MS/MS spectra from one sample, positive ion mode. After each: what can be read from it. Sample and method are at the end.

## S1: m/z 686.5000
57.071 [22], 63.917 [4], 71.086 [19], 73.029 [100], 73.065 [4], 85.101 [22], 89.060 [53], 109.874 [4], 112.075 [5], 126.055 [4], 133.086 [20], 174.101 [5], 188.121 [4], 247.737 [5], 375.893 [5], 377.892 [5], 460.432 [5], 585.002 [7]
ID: Small ions: 133.086 C6H13O3+, 89.060 C4H9O2+, 85.101 C6H13+, 73.029 C3H5O2+, 71.086 C5H11+. Commonly read as 133.086 (polyethylene glycol unit), 89.060 (polyethylene glycol unit), though other structures fit. Elutes at 565 s.

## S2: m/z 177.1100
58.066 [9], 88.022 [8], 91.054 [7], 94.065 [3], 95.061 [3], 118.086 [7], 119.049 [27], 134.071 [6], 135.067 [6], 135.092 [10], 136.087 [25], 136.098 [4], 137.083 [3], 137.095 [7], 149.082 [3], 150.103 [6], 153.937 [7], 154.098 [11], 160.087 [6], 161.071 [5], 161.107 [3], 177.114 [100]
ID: Small ions: 118.086 C5H12NO2+, 95.061 C5H7N2+, 94.065 C6H8N+, 58.066 C3H8N+. Elutes at 587 s.

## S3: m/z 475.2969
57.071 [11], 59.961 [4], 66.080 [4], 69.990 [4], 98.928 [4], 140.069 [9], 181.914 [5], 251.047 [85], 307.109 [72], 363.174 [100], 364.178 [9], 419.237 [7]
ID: C28H44O4P+; most likely C28H43O4P as [M+H]+. No structure assigned. Likely class: Organic phosphoric acids and derivatives. Estimated probability 0.97. Elutes at 589 s.
Assigned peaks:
57.071 C4H9+
251.047 C12H12O4P+
307.109 C16H20O4P+
Possible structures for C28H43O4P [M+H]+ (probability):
bis(2,4-ditert-butylphenyl) hydrogen phosphate, CC(C)(C)c1ccc(OP(=O)(O)Oc2ccc(C(C)(C)C)cc2C(C)(C)C)c(C(C)(C)C)c1, p=35%
other, p=65%

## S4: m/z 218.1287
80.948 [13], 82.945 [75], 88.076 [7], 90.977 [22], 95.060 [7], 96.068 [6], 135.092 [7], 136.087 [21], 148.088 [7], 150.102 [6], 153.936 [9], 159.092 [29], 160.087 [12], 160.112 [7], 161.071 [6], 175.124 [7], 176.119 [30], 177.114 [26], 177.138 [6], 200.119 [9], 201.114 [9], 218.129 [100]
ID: Neutral losses: H2O to 200.119, C2H2O to 176.119. Small ions: 161.071 C9H9N2O+, 160.112 C11H14N+, 160.087 C9H10N3+, 159.092 C10H11N2+, 150.102 C8H12N3+, 136.087 C7H10N3+, 135.092 C8H11N2+, 95.060 C5H7N2+. Commonly read as 159.092 (tryptophan immonium), though other structures fit. Elutes at 589 s.

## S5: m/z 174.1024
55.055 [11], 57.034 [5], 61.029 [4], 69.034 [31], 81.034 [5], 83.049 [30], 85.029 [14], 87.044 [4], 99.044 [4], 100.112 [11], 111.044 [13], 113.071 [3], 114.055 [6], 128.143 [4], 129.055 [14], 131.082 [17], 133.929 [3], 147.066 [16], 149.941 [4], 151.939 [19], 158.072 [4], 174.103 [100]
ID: No annotation. Elutes at 592 s.

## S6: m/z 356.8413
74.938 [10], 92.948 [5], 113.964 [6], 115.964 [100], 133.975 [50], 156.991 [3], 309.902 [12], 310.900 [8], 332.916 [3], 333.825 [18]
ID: Likely inorganic or metal-containing ion. Estimated probability 0.80. Elutes at 594 s.

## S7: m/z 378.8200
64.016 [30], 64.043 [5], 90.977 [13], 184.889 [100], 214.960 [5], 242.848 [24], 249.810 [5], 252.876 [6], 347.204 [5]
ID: Likely inorganic or metal-containing ion. Estimated probability 0.80. Elutes at 596 s.

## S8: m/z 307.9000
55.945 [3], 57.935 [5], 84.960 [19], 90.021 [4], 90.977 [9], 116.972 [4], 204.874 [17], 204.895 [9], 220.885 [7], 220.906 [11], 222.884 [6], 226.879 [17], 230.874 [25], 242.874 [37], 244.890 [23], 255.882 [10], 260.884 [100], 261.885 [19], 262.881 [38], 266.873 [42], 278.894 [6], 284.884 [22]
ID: Likely inorganic or metal-containing ion. Estimated probability 0.80. Elutes at 615 s.

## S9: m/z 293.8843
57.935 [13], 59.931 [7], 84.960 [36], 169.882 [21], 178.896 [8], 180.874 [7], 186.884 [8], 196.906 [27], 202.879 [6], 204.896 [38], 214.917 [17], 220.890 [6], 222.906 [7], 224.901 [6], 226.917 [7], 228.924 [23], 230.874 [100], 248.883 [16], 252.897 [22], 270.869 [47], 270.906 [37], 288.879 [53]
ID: Likely inorganic or metal-containing ion. Estimated probability 0.80. Elutes at 625 s.

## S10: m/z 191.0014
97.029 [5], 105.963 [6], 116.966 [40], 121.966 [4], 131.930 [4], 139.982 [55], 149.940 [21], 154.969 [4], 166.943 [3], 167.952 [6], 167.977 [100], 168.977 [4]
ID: Likely inorganic or metal-containing ion. Estimated probability 0.80. Elutes at 684 s.

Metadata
Acquired on: Q Exactive
Study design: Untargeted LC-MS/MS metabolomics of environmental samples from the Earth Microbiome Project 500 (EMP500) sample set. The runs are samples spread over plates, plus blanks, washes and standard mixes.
Run type: blank
Method: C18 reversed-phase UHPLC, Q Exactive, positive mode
Study: EMP 500 Metabolomics
Keywords: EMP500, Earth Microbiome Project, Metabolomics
